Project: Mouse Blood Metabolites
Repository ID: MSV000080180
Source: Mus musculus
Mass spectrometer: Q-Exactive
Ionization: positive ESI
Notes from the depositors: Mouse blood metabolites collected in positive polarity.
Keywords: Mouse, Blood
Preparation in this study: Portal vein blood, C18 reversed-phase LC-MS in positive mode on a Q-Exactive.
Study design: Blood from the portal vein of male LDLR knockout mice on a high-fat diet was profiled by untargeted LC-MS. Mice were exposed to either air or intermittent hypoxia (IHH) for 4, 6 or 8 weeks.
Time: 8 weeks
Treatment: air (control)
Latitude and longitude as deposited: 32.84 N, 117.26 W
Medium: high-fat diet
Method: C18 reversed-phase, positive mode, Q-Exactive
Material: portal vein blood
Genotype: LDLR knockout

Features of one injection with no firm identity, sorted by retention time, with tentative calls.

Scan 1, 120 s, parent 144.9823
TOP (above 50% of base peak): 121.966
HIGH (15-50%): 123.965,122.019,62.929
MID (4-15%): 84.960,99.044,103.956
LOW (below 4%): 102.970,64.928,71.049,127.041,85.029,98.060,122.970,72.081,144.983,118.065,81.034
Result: Likely inorganic or metal-containing ion.

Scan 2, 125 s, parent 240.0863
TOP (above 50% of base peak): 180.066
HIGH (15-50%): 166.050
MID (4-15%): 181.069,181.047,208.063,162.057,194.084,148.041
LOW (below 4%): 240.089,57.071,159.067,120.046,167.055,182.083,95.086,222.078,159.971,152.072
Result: Best ion formula, uncertain: C11H14NO5+. Another ion of the same compound would help confirm this.
Peak assignments: m/z 166.050 C8H8NO3+ (C3H6O2 lost); m/z 180.066 C9H10NO3+ (C2H4O2 lost); m/z 240.089 precursor

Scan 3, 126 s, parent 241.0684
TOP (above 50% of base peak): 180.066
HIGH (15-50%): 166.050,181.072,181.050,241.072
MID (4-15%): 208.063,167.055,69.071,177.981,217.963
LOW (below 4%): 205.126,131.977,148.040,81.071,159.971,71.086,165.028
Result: Ion formula C9H14NaO6+; adduct and structure open. Another ion of the same compound would help confirm this. Much of the strong signal is not assigned to this ion.

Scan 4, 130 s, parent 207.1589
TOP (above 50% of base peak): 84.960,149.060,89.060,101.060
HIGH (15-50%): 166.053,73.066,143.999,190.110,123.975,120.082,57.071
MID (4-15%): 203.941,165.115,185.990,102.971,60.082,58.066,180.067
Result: By mass alone: 89.060 C4H9O2+, 73.066 C4H9O+, 60.082 C3H10N+, 58.066 C3H8N+, 57.071 C4H9+.

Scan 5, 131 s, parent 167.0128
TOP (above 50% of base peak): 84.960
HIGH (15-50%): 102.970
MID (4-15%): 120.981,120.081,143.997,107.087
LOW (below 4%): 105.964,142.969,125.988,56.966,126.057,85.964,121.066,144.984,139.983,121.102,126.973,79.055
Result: Reads as calcium adduct ion (CaC5H7N2O2+). This scan alone may not settle the call.

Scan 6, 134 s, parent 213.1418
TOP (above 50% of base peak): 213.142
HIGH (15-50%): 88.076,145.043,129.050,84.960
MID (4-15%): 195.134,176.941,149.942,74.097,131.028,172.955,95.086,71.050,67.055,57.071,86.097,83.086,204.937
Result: By mass alone: 95.086 C7H11+, 86.097 C5H12N+, 83.086 C6H11+, 74.097 C4H12N+, 67.055 C5H7+, 57.071 C4H9+.

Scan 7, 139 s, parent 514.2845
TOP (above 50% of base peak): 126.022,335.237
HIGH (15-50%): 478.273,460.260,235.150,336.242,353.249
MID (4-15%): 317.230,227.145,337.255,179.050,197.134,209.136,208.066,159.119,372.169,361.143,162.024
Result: Ion C26H44NO7S+, likely [M+H]+ of C26H43NO7S; structure open. Likely class: Steroids and steroid derivatives.
Peak assignments: m/z 126.022 C2H8NO3S+; m/z 179.050 C13H7O+; m/z 209.136 C13H21S+; m/z 235.150 C15H23S+; m/z 317.230 C21H33S+; m/z 335.237 C24H31O+
Candidates for C26H43NO7S [M+H]+, with the chance of each: 7-oxo-taurodeoxycholate, CC(CCC(=O)NCCS(=O)(=O)O)C1CCC2C3C(=O)CC4CC(O)CCC4(C)C3CC(O)C12C 0.24; CC(CCC(=O)NCCS(=O)(=O)O)C1CCC23C4C(CC(O)C12C)C1(C)CCC(O)CC1CC43O 0.07; CC(CCC(=O)NCCS(=O)(=O)O)C1CCC2C3C(=O)C(O)C4CC(O)CCC4(C)C3CCC12C (in silico) 0.03; not listed 0.66

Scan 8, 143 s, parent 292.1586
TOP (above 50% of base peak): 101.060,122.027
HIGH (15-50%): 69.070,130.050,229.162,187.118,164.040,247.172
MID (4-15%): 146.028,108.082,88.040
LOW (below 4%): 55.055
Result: By mass alone: 130.050 C5H8NO3+, 69.070 C5H9+. Formula candidates: C13H26NO4S+ 0.11.

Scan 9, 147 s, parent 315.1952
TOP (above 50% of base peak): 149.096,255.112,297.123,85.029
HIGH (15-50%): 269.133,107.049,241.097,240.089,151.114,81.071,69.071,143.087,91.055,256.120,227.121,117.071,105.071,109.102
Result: Ion formula C20H27O3+; adduct and structure open.

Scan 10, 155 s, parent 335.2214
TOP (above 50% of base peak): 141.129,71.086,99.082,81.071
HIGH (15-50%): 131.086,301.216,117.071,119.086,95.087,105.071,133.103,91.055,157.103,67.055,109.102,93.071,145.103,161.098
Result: Ion formula C20H31O4+; adduct and structure open.

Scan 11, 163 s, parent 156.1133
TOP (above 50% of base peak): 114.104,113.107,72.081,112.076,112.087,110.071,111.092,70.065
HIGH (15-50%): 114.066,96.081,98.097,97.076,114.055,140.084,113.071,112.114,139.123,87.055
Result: Ion formula C7H14N3O+; adduct and structure open.
Peak assignments: m/z 70.065 C4H8N+ (C3H6N2O lost); m/z 72.081 C4H10N+ (C3H4N2O lost); m/z 87.055 C3H7N2O+ (C4H7N lost); m/z 96.081 C6H10N+ (CH4N2O lost); m/z 97.076 C5H9N2+ (C2H5NO lost); m/z 98.097 C6H12N+ (CH2N2O lost); m/z 110.071 C5H8N3+ (C2H6O lost); m/z 111.092 C6H11N2+ (CH3NO lost); m/z 112.076 C6H10NO+ (CH4N2 lost); m/z 112.087 C5H10N3+ (C2H4O lost); m/z 113.071 C5H9N2O+ (C2H5N lost); m/z 113.107 C6H13N2+ (HNCO lost); m/z 114.066 C4H8N3O+ (C3H6 lost)

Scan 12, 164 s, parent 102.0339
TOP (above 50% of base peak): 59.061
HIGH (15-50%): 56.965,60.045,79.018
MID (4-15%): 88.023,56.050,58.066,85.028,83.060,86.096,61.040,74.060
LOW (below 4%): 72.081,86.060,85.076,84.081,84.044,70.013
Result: No confident match or formula.

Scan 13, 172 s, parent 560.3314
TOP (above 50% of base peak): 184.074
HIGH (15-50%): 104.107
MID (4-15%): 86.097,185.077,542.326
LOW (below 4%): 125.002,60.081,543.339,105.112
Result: Best ion formula, uncertain: C28H51NO8P+. This scan alone may not settle the call.
Peak assignments: m/z 86.097 C5H12N+; m/z 104.107 C5H14NO+; m/z 184.074 C5H15NO4P+; m/z 542.326 C28H49NO7P+ (H2O lost)

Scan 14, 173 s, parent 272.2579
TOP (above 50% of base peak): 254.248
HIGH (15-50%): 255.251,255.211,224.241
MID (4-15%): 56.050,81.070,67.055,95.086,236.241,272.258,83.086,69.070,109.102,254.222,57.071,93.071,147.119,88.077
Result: Ion C16H34NO2+, likely [M+H]+ of C16H33NO2; structure open.
Peak assignments: m/z 56.050 C3H6N+; m/z 57.071 C4H9+; m/z 67.055 C5H7+; m/z 69.070 C5H9+; m/z 81.070 C6H9+; m/z 83.086 C6H11+; m/z 88.077 C4H10NO+; m/z 93.071 C7H9+; m/z 95.086 C7H11+; m/z 109.102 C8H13+; m/z 254.248 C16H32NO+ (H2O lost); m/z 272.258 precursor

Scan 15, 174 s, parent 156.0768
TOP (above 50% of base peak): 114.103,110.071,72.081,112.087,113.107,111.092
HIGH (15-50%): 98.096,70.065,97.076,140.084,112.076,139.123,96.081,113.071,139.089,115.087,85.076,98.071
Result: Best ion formula, uncertain: C6H10N3O2+.

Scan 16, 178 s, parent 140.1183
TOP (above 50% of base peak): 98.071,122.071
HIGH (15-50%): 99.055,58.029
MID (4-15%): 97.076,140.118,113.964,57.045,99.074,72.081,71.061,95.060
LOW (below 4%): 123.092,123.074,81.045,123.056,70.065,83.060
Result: Ion C7H14N3+, likely [M+H]+ of C7H13N3; structure open.

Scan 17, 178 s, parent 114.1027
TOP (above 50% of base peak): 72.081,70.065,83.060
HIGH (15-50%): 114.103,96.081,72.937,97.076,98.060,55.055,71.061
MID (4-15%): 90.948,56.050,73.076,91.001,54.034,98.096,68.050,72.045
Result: Ion C5H12N3+, likely [M+H]+ of C5H11N3; structure open.
Peak assignments: m/z 54.034 C3H4N+ (C2H8N2 lost); m/z 55.055 C4H7+ (CH5N3 lost); m/z 56.050 C3H6N+ (C2H6N2 lost); m/z 68.050 C4H6N+ (CH6N2 lost); m/z 70.065 C4H8N+ (CH4N2 lost); m/z 71.061 C3H7N2+ (C2H5N lost); m/z 72.081 C4H10N+ (CH2N2 lost); m/z 73.076 C3H9N2+ (C2H3N lost); m/z 83.060 C4H7N2+ (CH5N lost); m/z 97.076 C5H9N2+ (NH3 lost); m/z 114.103 precursor

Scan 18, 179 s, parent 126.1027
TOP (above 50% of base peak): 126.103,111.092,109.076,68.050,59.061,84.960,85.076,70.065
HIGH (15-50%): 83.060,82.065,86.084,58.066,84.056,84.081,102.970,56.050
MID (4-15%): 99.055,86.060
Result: Ion formula C6H12N3+; adduct and structure open.
Peak assignments: m/z 56.050 C3H6N+ (C3H6N2 lost); m/z 58.066 C3H8N+ (C3H4N2 lost); m/z 59.061 C2H7N2+ (C4H5N lost); m/z 68.050 C4H6N+ (C2H6N2 lost); m/z 70.065 C4H8N+ (C2H4N2 lost); m/z 82.065 C5H8N+ (CH4N2 lost); m/z 83.060 C4H7N2+ (C2H5N lost); m/z 84.056 C3H6N3+ (C3H6 lost); m/z 84.081 C5H10N+ (CH2N2 lost); m/z 85.076 C4H9N2+ (C2H3N lost); m/z 109.076 C6H9N2+ (NH3 lost); m/z 126.103 precursor

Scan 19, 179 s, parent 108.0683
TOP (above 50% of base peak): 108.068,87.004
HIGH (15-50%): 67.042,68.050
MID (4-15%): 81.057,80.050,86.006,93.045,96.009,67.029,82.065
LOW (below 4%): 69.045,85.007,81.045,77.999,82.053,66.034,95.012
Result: Mass differences fit HCN to 81.057. By mass alone: 93.045 C5H5N2+, 80.050 C5H6N+, 69.045 C3H5N2+, 68.050 C4H6N+, 67.029 C3H3N2+.

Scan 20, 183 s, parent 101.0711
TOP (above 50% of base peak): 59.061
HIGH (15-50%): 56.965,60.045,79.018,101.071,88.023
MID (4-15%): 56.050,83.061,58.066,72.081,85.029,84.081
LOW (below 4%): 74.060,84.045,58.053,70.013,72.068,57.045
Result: Ion C4H9N2O+, likely [M+H]+ of C4H8N2O; structure open.
Peak assignments: m/z 56.050 C3H6N+ (CH3NO lost); m/z 58.066 C3H8N+ (HNCO lost); m/z 59.061 C2H7N2+ (C2H2O lost); m/z 60.045 C2H6NO+ (C2H3N lost); m/z 83.061 C4H7N2+ (H2O lost); m/z 101.071 precursor
Candidates for C4H8N2O [M+H]+, with the chance of each: N-(1-aminoethenyl)acetamide, C=C(N)NC(C)=O 0.09; N-(methyliminomethyl)acetamide, CN=CNC(C)=O 0.07; not listed 0.84

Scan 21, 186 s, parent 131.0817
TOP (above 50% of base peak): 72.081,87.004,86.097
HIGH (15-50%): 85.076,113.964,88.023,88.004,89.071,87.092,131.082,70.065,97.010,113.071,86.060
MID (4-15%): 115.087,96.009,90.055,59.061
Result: Ion C5H11N2O2+, likely [M+H]+ of C5H10N2O2; structure open.

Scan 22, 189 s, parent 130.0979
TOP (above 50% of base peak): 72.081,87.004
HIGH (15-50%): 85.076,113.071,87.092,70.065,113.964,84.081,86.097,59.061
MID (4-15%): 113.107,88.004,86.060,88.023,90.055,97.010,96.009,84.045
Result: Best ion formula, uncertain: C5H12N3O+.
Peak assignments: m/z 59.061 C2H7N2+ (C3H5NO lost); m/z 70.065 C4H8N+ (CH4N2O lost); m/z 72.081 C4H10N+ (CH2N2O lost); m/z 84.045 C4H6NO+ (CH6N2 lost); m/z 85.076 C4H9N2+ (CH3NO lost); m/z 86.060 C4H8NO+ (CH4N2 lost); m/z 87.092 C4H11N2+ (HNCO lost); m/z 113.071 C5H9N2O+ (NH3 lost)

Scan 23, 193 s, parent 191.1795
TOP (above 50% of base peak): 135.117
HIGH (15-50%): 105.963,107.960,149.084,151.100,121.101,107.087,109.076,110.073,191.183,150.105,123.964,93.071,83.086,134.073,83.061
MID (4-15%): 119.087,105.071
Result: Best ion formula, uncertain: C14H23+. Possibly formed in the source. Much of the strong signal is not assigned to this ion.

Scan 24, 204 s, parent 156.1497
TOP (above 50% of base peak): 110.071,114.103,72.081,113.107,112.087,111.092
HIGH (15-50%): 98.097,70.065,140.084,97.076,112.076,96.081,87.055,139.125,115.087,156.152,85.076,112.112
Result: Best ion formula, uncertain: C8H18N3+.
Peak assignments: m/z 70.065 C4H8N+ (C4H10N2 lost); m/z 72.081 C4H10N+ (C4H8N2 lost); m/z 85.076 C4H9N2+ (C4H9N lost); m/z 96.081 C6H10N+ (C2H8N2 lost); m/z 97.076 C5H9N2+ (C3H9N lost); m/z 98.097 C6H12N+ (C2H6N2 lost); m/z 111.092 C6H11N2+ (C2H7N lost); m/z 112.087 C5H10N3+ (C3H8 lost); m/z 112.112 C7H14N+ (CH4N2 lost); m/z 113.107 C6H13N2+ (C2H5N lost); m/z 114.103 C5H12N3+ (C3H6 lost)

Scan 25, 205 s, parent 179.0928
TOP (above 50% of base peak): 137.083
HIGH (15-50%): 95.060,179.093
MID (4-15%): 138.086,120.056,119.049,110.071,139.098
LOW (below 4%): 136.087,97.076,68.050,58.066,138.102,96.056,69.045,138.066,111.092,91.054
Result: Ion C8H11N4O+, likely [M+H]+ of C8H10N4O; structure open.
Peak assignments: m/z 95.060 C5H7N2+ (C3H4N2O lost); m/z 110.071 C5H8N3+ (C3H3NO lost); m/z 120.056 C6H6N3+ (C2H5NO lost); m/z 137.083 C6H9N4+ (C2H2O lost); m/z 179.093 precursor
